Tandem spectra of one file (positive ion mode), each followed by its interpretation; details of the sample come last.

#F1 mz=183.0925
ion 56.0136: 51
ion 68.0442: 61
ion 68.9976: 99
ion 69.0662: 57
ion 70.0646: 251
ion 93.0686: 124
ion 95.0096: 52
ion 109.0891: 50
ion 111.0045: 48
ion 115.0542: 999 (C9H7+ loss of C3H4N2)
ion 116.0568: 146
ion 117.0561: 81
ion 128.0617: 71
ion 129.0689: 53 (C10H9+ loss of C2H2N2)
ion 141.0535: 73
ion 143.0686: 63
ion 168.0664: 91
ion 183.0924: 90 (precursor)
Call: Ion C12H11N2+, likely [M+H]+ of C12H10N2; structure open. (p = 0.73). tR 1.1 min.
Structure candidates for C12H10N2 [M+H]+, most likely first: Harman, Cc1nccc2c1[nH]c1ccccc12, p=0.22 | Marinoquinoline A, Cc1nc2ccccc2c2cc[nH]c12, p=0.03 | none of these, p=0.75

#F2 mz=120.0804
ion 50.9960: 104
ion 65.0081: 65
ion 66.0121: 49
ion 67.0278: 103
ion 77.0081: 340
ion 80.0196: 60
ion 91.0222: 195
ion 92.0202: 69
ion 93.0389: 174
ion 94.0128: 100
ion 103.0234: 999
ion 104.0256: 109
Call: Tentative composition C8H10N+. Some main peaks are unassigned, so the spectrum may be mixed. tR 1.2 min.

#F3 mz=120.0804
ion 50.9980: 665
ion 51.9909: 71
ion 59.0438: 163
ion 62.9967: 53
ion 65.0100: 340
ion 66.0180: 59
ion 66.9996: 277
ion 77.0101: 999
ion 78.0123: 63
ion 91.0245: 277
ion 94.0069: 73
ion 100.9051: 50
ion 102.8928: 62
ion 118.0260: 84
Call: Tentative composition C8H10N+. A better scan would help confirm this. Some main peaks are unassigned, so the spectrum may be mixed. tR 1.1 min.

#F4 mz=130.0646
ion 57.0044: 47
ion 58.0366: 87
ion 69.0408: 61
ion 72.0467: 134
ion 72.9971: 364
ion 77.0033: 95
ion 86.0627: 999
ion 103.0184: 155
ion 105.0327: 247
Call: Tentative composition C9H8N+. A better scan would help confirm this. tR 1.3 min.

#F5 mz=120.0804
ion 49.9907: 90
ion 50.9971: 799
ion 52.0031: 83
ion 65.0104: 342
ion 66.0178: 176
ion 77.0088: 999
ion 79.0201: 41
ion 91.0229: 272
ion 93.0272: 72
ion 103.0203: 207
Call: Tentative composition C8H10N+. A better scan would help confirm this. Some main peaks are unassigned, so the spectrum may be mixed. tR 1.3 min.

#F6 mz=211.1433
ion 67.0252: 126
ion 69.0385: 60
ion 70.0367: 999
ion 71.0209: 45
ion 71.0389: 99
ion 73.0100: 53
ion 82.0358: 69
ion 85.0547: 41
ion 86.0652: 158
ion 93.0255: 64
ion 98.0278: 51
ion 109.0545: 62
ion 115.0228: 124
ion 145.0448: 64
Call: Ion formula C11H19N2O2+; adduct and structure open. A better scan would help confirm this. Some main peaks are unassigned, so the spectrum may be mixed. tR 1.1 min.

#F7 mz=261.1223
ion 86.0613: 142 (C4H8NO+ loss of C10H9NO2)
ion 113.0647: 16
ion 114.0489: 30
ion 120.0794: 300 (C8H10N+ loss of C6H7NO3)
ion 149.0099: 23
ion 160.9793: 17
ion 168.0534: 57
ion 170.0677: 59
ion 191.0818: 57 (C10H11N2O2+ loss of C4H6O)
ion 213.1032: 43 (C13H13N2O+ loss of CH4O2)
ion 215.1153: 17 (C13H15N2O+ loss of CH2O2)
ion 219.0857: 23
ion 220.1055: 21
ion 233.1249: 59
ion 235.1362: 13
ion 245.1344: 45
ion 246.1054: 19
ion 261.1207: 999 (precursor)
Call: Ion C14H17N2O3+, likely [M+H]+ of C14H16N2O3; structure open. Likely class: Carboxylic acids and derivatives. (p = 0.81). tR 1.1 min.

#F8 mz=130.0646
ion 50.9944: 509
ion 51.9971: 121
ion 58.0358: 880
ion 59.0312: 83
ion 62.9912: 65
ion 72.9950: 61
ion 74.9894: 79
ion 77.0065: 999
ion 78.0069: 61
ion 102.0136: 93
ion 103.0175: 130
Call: Tentative composition C9H8N+. A better scan would help confirm this. Some main peaks are unassigned, so the spectrum may be mixed. tR 1.3 min.

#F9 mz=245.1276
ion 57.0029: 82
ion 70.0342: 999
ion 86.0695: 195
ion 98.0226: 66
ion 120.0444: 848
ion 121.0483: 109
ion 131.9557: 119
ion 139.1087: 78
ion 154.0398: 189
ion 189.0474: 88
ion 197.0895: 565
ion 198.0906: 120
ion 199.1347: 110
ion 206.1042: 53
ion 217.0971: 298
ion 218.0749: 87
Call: Tentative composition C14H17N2O2+. A better scan would help confirm this. tR 1.3 min.

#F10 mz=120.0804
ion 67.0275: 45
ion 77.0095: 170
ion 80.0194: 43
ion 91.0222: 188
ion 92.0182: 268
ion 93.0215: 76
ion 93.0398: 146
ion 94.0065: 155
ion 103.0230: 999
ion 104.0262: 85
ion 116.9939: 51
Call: Tentative composition C8H10N+. tR 1.2 min.

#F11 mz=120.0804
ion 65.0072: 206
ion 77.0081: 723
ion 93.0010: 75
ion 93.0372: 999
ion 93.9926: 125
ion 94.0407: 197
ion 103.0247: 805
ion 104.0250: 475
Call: Tentative composition C8H10N+. tR 1.3 min.

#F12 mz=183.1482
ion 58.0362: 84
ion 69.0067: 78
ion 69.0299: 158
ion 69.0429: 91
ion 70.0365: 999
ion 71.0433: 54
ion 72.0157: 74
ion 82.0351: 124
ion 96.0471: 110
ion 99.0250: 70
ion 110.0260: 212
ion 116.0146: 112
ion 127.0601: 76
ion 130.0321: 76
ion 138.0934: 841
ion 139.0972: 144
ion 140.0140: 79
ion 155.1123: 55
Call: Ion formula C10H19N2O+; adduct and structure open. A better scan would help confirm this. Some main peaks are unassigned, so the spectrum may be mixed. tR 1.2 min.

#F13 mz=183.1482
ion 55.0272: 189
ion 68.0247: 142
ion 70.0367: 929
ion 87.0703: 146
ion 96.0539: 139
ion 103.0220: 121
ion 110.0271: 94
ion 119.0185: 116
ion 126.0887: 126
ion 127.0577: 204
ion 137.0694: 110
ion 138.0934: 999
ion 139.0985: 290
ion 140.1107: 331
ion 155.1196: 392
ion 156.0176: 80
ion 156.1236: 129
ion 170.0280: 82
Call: Ion formula C10H19N2O+; adduct and structure open. A better scan would help confirm this. Some main peaks are unassigned, so the spectrum may be mixed. tR 1.2 min.

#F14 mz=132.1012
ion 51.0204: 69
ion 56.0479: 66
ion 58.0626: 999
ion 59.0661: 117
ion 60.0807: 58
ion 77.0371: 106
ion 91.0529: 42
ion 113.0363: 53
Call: Ion formula C6H14NO2+; adduct and structure open. A better scan would help confirm this. Some main peaks are unassigned, so the spectrum may be mixed. tR 1.2 min.

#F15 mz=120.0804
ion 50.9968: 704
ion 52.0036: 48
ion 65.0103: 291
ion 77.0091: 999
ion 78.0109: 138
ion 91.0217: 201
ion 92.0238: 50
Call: Tentative composition C8H10N+. A better scan would help confirm this. Some main peaks are unassigned, so the spectrum may be mixed. tR 1.3 min.

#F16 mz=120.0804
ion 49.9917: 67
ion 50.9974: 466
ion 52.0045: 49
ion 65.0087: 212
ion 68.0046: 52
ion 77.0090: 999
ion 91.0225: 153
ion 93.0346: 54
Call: Tentative composition C8H10N+. A better scan would help confirm this. Some main peaks are unassigned, so the spectrum may be mixed. tR 1.2 min.

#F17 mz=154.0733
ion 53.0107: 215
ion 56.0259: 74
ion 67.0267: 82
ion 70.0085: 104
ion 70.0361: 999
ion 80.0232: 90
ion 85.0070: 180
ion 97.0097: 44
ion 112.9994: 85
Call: Tentative composition C5H8N5O+. A better scan would help confirm this. Some main peaks are unassigned, so the spectrum may be mixed. tR 1.3 min.

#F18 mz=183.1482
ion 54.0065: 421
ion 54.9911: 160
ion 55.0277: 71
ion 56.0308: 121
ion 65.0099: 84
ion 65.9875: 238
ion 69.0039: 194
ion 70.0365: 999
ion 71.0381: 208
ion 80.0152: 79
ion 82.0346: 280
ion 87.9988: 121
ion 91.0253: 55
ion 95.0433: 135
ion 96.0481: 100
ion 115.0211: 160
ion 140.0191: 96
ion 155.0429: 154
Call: Tentative composition C10H19N2O+. A better scan would help confirm this. Some main peaks are unassigned, so the spectrum may be mixed. tR 1.2 min.

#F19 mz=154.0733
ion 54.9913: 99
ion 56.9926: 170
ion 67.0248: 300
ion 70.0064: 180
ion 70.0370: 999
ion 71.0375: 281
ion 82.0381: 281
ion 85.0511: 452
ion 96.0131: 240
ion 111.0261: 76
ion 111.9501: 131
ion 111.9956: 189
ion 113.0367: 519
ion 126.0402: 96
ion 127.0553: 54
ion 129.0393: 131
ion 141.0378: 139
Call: Tentative composition C5H8N5O+. A better scan would help confirm this. tR 1.3 min.

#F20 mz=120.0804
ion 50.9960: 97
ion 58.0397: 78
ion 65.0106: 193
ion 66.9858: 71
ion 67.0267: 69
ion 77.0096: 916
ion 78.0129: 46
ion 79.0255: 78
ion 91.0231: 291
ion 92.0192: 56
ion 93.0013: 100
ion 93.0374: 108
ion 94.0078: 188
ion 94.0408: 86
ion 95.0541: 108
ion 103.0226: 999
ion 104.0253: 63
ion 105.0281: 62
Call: Tentative composition C8H10N+. Some main peaks are unassigned, so the spectrum may be mixed. tR 1.1 min.

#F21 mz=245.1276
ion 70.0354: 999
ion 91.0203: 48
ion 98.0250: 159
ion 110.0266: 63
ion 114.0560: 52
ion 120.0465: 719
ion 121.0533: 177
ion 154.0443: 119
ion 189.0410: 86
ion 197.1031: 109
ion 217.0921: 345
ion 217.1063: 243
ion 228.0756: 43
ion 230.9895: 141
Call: Tentative composition C14H17N2O2+. A better scan would help confirm this. tR 1.3 min.

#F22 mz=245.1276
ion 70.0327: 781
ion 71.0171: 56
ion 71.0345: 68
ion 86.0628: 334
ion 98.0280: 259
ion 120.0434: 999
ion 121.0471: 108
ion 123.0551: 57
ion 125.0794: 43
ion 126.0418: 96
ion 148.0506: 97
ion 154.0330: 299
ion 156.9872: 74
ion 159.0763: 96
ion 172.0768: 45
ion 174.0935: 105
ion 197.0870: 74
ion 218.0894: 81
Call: Tentative composition C14H17N2O2+. A better scan would help confirm this. Some main peaks are unassigned, so the spectrum may be mixed. tR 1.3 min.

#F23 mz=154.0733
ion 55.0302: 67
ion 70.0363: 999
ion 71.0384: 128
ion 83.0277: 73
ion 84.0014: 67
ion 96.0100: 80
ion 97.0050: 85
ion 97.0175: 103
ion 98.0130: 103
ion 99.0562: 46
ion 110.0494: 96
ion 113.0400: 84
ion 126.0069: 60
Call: Tentative composition C5H8N5O+. A better scan would help confirm this. Some main peaks are unassigned, so the spectrum may be mixed. tR 1.3 min.

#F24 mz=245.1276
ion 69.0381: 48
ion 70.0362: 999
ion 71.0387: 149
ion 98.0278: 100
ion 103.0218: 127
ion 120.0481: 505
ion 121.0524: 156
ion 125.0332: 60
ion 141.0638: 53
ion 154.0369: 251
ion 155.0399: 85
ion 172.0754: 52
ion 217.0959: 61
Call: Tentative composition C14H17N2O2+. A better scan would help confirm this. Some main peaks are unassigned, so the spectrum may be mixed. tR 1.3 min.

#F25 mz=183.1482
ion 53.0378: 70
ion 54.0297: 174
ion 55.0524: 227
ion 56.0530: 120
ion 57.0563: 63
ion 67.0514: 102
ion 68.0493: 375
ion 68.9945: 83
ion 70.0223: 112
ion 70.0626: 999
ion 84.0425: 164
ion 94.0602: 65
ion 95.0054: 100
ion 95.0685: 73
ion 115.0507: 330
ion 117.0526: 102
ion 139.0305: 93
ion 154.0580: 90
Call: Ion formula C10H19N2O+; adduct and structure open. A better scan would help confirm this. Some main peaks are unassigned, so the spectrum may be mixed. tR 1.2 min.

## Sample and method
Source: Antarctic bacteria
Instrument: Agilent QTOF
Sample: treatment: sodium nitroprusside (SNP); medium: CGA
Data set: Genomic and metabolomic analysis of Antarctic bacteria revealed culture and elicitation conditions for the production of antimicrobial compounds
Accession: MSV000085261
